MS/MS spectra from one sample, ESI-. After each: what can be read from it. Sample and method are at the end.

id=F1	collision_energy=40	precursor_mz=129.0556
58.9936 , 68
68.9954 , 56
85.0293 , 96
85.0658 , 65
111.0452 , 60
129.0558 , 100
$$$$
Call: Tentative composition C6H9O3-. The spectrum may be mixed. Observed at 20.0 min.
Fragment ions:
- 85.0293 C4H5O2- loss of C2H4O
- 85.0658 C5H9O- loss of CO2
- 111.0452 C6H7O2- loss of H2O
- 129.0558 precursor

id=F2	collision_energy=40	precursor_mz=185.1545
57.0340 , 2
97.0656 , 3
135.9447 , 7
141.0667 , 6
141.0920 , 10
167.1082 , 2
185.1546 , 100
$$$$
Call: C11H21O2-; most likely C11H22O2 as [M-H]-. No structure assigned. Observed at 20.0 min.

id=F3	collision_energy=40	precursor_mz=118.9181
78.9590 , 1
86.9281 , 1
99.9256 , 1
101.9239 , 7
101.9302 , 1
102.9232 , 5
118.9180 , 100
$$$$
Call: Likely inorganic or metal-containing ion. A better scan would help confirm this. Observed at 20.1 min.

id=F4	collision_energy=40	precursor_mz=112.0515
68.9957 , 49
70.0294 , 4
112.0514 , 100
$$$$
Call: The ion is C4H6N3O-. A better scan would help confirm this. Observed at 20.1 min.

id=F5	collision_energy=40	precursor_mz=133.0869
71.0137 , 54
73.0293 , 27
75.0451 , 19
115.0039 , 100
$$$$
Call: The ion is C6H13O3-. Observed at 20.0 min.
Fragment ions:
- 71.0137 C3H3O2- loss of C3H10O
- 73.0293 C3H5O2- loss of C3H8O
- 75.0451 C3H7O2- loss of C3H6O

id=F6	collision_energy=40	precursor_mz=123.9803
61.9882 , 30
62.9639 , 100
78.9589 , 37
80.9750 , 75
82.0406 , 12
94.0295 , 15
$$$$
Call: Losses from the precursor: HNCO to 80.9750, CH3NO to 78.9589. The spectrum may be mixed. Observed at 20.1 min.

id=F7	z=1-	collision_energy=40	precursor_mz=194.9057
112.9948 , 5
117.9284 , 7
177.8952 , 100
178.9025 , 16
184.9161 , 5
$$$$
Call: Likely inorganic or metal-containing ion. Observed at 20.1 min.

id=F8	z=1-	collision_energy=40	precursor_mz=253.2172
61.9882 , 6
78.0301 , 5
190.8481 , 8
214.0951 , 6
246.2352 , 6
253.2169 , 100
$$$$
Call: The ion is C16H29O2-. Observed at 20.1 min.

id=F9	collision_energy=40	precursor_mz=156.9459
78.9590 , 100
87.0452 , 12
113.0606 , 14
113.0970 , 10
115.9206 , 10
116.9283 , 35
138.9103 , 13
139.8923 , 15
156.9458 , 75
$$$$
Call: Likely inorganic or metal-containing ion. The spectrum may be mixed. Observed at 20.0 min.

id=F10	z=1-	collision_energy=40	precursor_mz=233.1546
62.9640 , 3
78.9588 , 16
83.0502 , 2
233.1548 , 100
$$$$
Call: Tentative composition C15H21O2-. A better scan would help confirm this. Observed at 20.1 min.

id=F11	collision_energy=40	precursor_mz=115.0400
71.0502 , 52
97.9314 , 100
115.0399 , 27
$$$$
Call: C5H7O3-; most likely C5H8O3 as [M-H]-. No structure assigned. The spectrum may be mixed. Observed at 20.1 min.

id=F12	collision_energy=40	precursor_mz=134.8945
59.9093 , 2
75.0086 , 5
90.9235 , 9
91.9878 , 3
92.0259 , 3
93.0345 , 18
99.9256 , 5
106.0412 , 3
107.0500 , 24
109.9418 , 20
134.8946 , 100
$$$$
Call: No confident match or formula. The spectrum may be mixed. Observed at 20.1 min.

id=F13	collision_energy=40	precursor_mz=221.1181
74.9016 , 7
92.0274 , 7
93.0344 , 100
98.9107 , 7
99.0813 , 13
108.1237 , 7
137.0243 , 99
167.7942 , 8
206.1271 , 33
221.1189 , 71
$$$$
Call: [M-H]- of C13H18O3; a weak lead is Hexyl salicylate, CCCCCCOC(=O)c1ccccc1O or something close to it. Observed at 20.0 min.
Fragment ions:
- 93.0344 C6H5O-
- 99.0813 C6H11O-
- 137.0243 C7H5O3- loss of C6H12
- 221.1189 precursor
Ranked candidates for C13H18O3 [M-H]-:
- Hexyl salicylate, CCCCCCOC(=O)c1ccccc1O: 0.41
- other: 0.59

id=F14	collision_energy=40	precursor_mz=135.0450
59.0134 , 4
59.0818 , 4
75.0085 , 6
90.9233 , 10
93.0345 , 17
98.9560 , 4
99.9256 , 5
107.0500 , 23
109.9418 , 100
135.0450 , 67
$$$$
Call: C8H7O2-; most likely C8H8O2 as [M-H]-. No structure assigned. The spectrum may be mixed. Observed at 20.1 min.

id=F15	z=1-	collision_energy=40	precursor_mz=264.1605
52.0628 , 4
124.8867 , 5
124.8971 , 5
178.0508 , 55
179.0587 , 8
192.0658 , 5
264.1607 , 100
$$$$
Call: Tentative composition C15H22NO3-. Observed at 20.1 min.
Fragment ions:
- 178.0508 C9H8NO3- loss of C6H14
- 179.0587 C9H9NO3-•
- 192.0658 C10H10NO3- loss of C5H12
- 264.1607 precursor

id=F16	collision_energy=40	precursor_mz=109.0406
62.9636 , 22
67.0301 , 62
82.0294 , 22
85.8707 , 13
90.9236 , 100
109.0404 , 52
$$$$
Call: C5H5N2O-; most likely C5H6N2O as [M-H]-. No structure assigned. Observed at 20.1 min.

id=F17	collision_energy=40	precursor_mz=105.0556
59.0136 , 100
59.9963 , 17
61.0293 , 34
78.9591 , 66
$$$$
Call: [M-H]- of C4H10O3; a weak lead is Diethylene glycol, OCCOCCO or something close to it. Observed at 20.1 min.
Fragment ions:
- 59.0136 C2H3O2- loss of C2H6O
- 61.0293 C2H5O2- loss of C2H4O
Ranked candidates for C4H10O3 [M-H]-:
- Diethylene glycol, OCCOCCO: 0.47
- other: 0.53

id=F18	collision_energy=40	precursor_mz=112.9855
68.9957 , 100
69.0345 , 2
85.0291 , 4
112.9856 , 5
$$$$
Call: [M-H]- of C2HF3O2; a weak lead is Trifluoroacetic acid, O=C(O)C(F)(F)F or something close to it. Class: Carboxylic acids and derivatives. Observed at 20.1 min.
Fragment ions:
- 68.9957 CF3- loss of CO2
- 112.9856 precursor
Ranked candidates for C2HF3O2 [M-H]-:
- Trifluoroacetic acid, O=C(O)C(F)(F)F: 0.49
- other: 0.51

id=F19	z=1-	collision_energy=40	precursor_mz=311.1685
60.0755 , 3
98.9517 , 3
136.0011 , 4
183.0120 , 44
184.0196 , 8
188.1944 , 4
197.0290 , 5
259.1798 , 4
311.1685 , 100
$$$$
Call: Tentative composition C17H27O3S-. A better scan would help confirm this. Observed at 20.1 min.
Fragment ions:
- 183.0120 C8H7O3S-
- 184.0196 C8H8O3S-•
- 311.1685 precursor

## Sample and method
Mass spectrometer: Thermo Q Exactive HF-X Orbitrap
Preparation in this study: Tissue (10 mg) extracted in 80% methanol with heavy-labelled internal standards; HILIC ZIC-pHILIC pH 9; Q Exactive HF-X, positive/negative polarity switching, full MS; pooled QC injected regularly.
Run type: pooled QC
Method: data-dependent MS/MS, negative mode
Run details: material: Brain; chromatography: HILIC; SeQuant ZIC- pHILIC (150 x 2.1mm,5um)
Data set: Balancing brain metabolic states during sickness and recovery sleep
